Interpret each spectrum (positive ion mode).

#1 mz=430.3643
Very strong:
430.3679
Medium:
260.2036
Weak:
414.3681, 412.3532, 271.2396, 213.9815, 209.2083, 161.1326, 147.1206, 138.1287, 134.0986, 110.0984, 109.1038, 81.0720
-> Best ion formula, uncertain: C28H48NO2+. A better scan would help confirm this. Observed at 282 s.

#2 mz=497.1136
Very strong:
136.0623
Strong:
428.0358
Medium:
437.1478, 348.0688 [C10H15N5O7P+], 177.0352
Weak:
438.1553, 341.1011 [C13H18N4O5P+], 335.0771, 306.0774, 293.0975, 259.1119, 159.0548, 155.0744, 137.0641
-> Best ion formula, uncertain: C18H22N6O9P+. A better scan would help confirm this. Confidence 0.74. Observed at 153 s.
Candidates for C18H21N6O9P [M+H]+, with the chance of each: 2-Amino-3-hydroxy-4-methylbenzoyl-AMP, Cc1ccc(C(=O)OP(=O)(O)OCC2OC(n3cnc4c(N)ncnc43)C(O)C2O)c(N)c1O, p=0.28; Cc1ncc(COP(=O)(O)OC2C(CO)OC(n3cnc4c(N)ncnc43)C2O)c(C=O)c1O, p=0.05; not listed, p=0.67

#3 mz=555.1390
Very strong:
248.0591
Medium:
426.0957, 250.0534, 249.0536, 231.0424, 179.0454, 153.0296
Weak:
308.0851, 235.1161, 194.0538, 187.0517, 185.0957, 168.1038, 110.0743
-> Low-mass fragments fit 153.0296 C6H5N2O3+. Observed at 154 s.

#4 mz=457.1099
Very strong:
243.0870
Strong:
359.1360 [C17H19N4O5+ from *CC(O)C(O)C(O)Cn1c2nc(=O)nc(O)c-2nc2cc(C)c(C)cc21]
Medium:
439.1006 [C17H20N4O8P+ (loss of H2O)], 396.0909, 216.0761 [C11H10N3O2+], 172.0863 [C10H10N3+], 129.1041, 110.0726
Weak:
440.1047, 341.1219, 285.0994 [C12H18N2O4P+], 219.0828, 210.1010, 201.0867 [C8H13N2O4+]
-> [M+H]+ of C17H21N4O9P, probably flavin mononucleotide, Cc1cc2nc3c(O)nc(=O)nc-3n(CC(O)C(O)C(O)COP(=O)(O)O)c2cc1C. Class: Pteridines and derivatives. Confidence 0.78. Observed at 179 s.
Candidates for C17H21N4O9P [M+H]+, with the chance of each: flavin mononucleotide, Cc1cc2nc3c(O)nc(=O)nc-3n(CC(O)C(O)C(O)COP(=O)(O)O)c2cc1C, p=0.78; Cc1cc2nc3c(=O)[nH]c(=O)nc-3n(CC(O)C(O)C(CO)OP(=O)(O)O)c2cc1C, p=0.06; Cc1ccc2c(nc3c(=O)[nH]c(=O)nc-3n2CC(O)C(O)C(O)COP(=O)(O)O)c1C, p=0.05; Cc1cc2nc3c(=O)[nH]c(=O)nc-3n(CC(O)C(OP(=O)(O)O)C(O)CO)c2cc1C, p=0.04; Cc1cc2nc3c(=O)n(P(=O)(O)O)c(=O)nc-3n(CC(O)C(O)C(O)CO)c2cc1C, p=0.03; not listed, p=0.04

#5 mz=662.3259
Very strong:
359.2580 [C23H35O3+], 188.0905 [C8H14NO4+]
Strong:
206.1015 [C8H16NO5+], 152.0700 [C8H10NO2+]
Medium:
578.2925, 560.2812 [C23H47NO12P+], 360.2598, 220.0341, 170.0800 [C8H12NO3+], 159.1166 [C12H15+], 140.0698 [C7H10NO2+], 122.0609, 119.0845 [C9H11+], 107.0886
-> Best ion formula, uncertain: C31H53NO12P+. Confidence 0.67. Observed at 358 s.
Candidates for C31H52NO12P [M+H]+, with the chance of each: CCC=CCC=CCC=CCC=CCC=CCCCC(=O)OCC(O)COP(=O)(O)OCCNCC1(O)OCC(O)C(O)C1O (in silico), p=0.11; CCC=CCC=CCC=CCC=CCC=CCCCC(=O)OC(CO)COP(=O)(O)OCCNCC1(O)OCC(O)C(O)C1O (in silico), p=0.05; not listed, p=0.84

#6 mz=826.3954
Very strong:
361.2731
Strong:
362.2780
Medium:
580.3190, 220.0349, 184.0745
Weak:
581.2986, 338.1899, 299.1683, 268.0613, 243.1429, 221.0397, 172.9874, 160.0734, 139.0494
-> Low-mass fragments fit 139.0494 C6H7N2O2+. Observed at 358 s.

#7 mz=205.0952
Very strong:
143.0732 [C10H9N+•], 118.0638
Strong:
144.0777, 142.0647 [C10H8N+ (loss of CH5NO2)], 130.0648 [C9H8N+ (loss of C2H5NO2)], 117.0579 [C8H7N+•], 115.0550 [C9H7+ (loss of C2H6N2O2)], 91.0556
Medium:
146.0602 [C9H8NO+ (loss of C2H5NO)], 132.0829
Weak:
159.0926, 155.0583, 143.0338, 89.0410
-> Best ion formula, uncertain: C11H13N2O2+. A better scan would help confirm this. Confidence 0.88. Observed at 135 s.

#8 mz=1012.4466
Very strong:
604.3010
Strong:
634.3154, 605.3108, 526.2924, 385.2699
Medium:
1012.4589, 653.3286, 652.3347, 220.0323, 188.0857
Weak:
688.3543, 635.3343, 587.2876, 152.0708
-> Low-mass fragments fit 152.0708 C8H10NO2+. Observed at 358 s.

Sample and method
Sample origin: Mus musculus
Instrument: maXis 4G
Run details: treatment: vehicle; material: liver; extract: methanol-water (7:3)
Dataset: Bile acids gavage experiment
